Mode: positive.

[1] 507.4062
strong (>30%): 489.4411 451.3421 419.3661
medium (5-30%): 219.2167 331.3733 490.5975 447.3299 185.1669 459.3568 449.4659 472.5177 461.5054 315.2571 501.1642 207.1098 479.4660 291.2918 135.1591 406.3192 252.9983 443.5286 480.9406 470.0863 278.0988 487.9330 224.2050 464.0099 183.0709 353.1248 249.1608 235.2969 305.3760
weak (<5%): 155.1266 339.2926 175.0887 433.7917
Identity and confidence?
Precursor loses C4H8 to 451.3421, C6H8O6 to 331.3733. tR 41.5 min.

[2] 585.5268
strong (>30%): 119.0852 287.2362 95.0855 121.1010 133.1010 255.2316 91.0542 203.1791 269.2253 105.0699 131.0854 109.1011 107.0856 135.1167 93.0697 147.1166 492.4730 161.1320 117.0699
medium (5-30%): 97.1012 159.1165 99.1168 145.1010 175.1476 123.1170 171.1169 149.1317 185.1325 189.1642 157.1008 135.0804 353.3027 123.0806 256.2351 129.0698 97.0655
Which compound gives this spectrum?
Likely formula C39H68O3 ([M+H]+, ion C39H69O3+). tR 43.3 min.
Candidates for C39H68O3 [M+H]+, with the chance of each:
nonadecanoyl (5Z,8Z,11Z,14Z)-icosa-5,8,11,14-tetraenoate, CCCCCC=CCC=CCC=CCC=CCCCC(=O)OC(=O)CCCCCCCCCCCCCCCCCC 23%
CCCCCC=CCC=CCC=CCC=CCCCC(=O)OCC(=O)CCCCCCCCCCCCCCCCC (in silico) 3%
something else 74%
Peak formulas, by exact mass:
91.0542 C7H7+
93.0697 C7H9+
95.0855 C7H11+
97.0655 C6H9O+
97.1012 C7H13+
99.1168 C7H15+
105.0699 C8H9+
107.0856 C8H11+
109.1011 C8H13+
117.0699 C9H9+
119.0852 C9H11+
121.1010 C9H13+
123.0806 C8H11O+
123.1170 C9H15+
129.0698 C10H9+
131.0854 C10H11+
133.1010 C10H13+
135.0804 C9H11O+
135.1167 C10H15+
145.1010 C11H13+
147.1166 C11H15+
149.1317 C11H17+
157.1008 C12H13+
159.1165 C12H15+
161.1320 C12H17+
171.1169 C13H15+
175.1476 C13H19+
185.1325 C14H17+
189.1642 C14H21+
203.1791 C15H23+
255.2316 C16H31O2+
269.2253 C20H29+
287.2362 C20H31O+

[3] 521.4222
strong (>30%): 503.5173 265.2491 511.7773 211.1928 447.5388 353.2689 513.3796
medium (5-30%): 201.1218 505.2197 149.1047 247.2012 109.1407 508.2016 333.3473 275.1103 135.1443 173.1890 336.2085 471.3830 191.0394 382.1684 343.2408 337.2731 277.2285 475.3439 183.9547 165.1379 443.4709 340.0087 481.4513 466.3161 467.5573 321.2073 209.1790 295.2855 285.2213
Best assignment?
Low-mass fragments fit 173.1890 C11H25O+, 165.1379 C10H17N2+. tR 45.8 min.

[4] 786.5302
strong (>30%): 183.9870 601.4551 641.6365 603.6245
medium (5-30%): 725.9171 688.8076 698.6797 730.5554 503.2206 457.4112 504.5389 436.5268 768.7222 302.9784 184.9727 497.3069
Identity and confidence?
Tentative composition C42H77NO10P+. A better scan would help confirm this. tR 46.2 min.

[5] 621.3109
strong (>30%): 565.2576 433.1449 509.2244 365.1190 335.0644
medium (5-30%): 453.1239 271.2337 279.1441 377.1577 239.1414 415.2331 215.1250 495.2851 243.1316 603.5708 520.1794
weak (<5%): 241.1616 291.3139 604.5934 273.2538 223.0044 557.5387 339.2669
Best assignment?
The ion is C33H51O7P2+. A better scan would help confirm this. tR 46.6 min.

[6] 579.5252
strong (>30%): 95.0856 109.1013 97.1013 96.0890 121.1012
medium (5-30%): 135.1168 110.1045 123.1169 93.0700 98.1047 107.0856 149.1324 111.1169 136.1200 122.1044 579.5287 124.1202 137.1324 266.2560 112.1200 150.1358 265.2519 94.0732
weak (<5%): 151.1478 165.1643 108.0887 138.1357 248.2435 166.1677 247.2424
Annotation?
Low-mass fragments fit 149.1324 C11H17+, 137.1324 C10H17+, 135.1168 C10H15+, 123.1169 C9H15+, 121.1012 C9H13+, 111.1169 C8H15+, 109.1013 C8H13+, 107.0856 C8H11+, 97.1013 C7H13+, 95.0856 C7H11+, 93.0700 C7H9+. Tentative formulas, best first: C39H67N2O+, score 0.10. tR 46.6 min.

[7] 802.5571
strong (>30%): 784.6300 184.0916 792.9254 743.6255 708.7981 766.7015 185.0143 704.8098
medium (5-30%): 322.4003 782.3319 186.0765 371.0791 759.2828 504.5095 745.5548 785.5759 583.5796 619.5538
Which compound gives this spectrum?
The ion is C43H81NO10P+. This ion alone may not settle the call. Some main peaks are unassigned, so the spectrum may be mixed. tR 49.1 min.

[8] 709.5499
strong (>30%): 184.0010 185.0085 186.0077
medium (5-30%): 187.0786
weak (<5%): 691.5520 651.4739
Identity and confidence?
Tentative formulas, best first: C37H78N2O8P+, score 0.15. tR 49.4 min.

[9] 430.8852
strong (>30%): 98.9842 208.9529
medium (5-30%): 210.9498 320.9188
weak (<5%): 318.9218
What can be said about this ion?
Likely inorganic or metal-containing ion. tR 52.2 min.

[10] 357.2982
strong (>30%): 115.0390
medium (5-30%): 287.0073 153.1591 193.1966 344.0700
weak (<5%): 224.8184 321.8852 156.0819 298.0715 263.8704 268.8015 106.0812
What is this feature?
Tentative composition C21H41O4+. A better scan would help confirm this. tR 52.2 min.
Peak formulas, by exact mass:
115.0390 C5H7O3+

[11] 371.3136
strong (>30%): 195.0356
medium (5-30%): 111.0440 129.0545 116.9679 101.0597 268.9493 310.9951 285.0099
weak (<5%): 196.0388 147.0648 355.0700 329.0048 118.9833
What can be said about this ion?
The ion is C22H43O4+. Some main peaks are unassigned, so the spectrum may be mixed. tR 52.3 min.

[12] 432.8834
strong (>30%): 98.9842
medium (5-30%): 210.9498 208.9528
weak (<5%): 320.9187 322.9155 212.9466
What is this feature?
Likely inorganic or metal-containing ion. tR 52.3 min.

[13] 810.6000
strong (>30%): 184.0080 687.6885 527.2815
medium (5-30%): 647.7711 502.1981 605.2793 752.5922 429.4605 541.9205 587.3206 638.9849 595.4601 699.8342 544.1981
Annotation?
Tentative composition C46H85NO8P+. tR 53.9 min.

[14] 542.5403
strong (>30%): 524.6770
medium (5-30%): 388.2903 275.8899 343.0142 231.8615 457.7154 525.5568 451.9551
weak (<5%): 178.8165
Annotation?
Likely inorganic or metal-containing ion. tR 55.5 min.

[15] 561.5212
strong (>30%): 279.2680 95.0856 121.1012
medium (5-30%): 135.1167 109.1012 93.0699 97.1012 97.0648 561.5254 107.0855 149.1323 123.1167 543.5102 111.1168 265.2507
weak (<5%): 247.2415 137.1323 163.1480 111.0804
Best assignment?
Likely formula C37H68O3 ([M+H]+, ion C37H69O3+). tR 56.3 min.
Peak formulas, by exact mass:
93.0699 C7H9+
95.0856 C7H11+
97.0648 C6H9O+
97.1012 C7H13+
107.0855 C8H11+
109.1012 C8H13+
111.1168 C8H15+
121.1012 C9H13+
123.1167 C9H15+
135.1167 C10H15+
137.1323 C10H17+
149.1323 C11H17+
247.2415 C18H31+
279.2680 C19H35O+
543.5102 C37H67O2+ loss of H2O
561.5254 precursor

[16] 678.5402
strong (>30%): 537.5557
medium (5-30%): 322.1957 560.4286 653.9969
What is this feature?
Tentative composition C37H77NO7P+. A better scan would help confirm this. tR 56.5 min.

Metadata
Sample origin: Homo sapiens
Acquired on: LTQ Orbitrap Velos
Extract: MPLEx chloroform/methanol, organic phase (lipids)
Strain: Calu-3
Time: 36 h
Treatment: pandemic H1N1 influenza virus (Cal04)
Material: cultured lung cells, lipid extract
Method: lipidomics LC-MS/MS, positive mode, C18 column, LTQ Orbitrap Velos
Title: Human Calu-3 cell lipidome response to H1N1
Tags: omics, lipidomics, H7N9
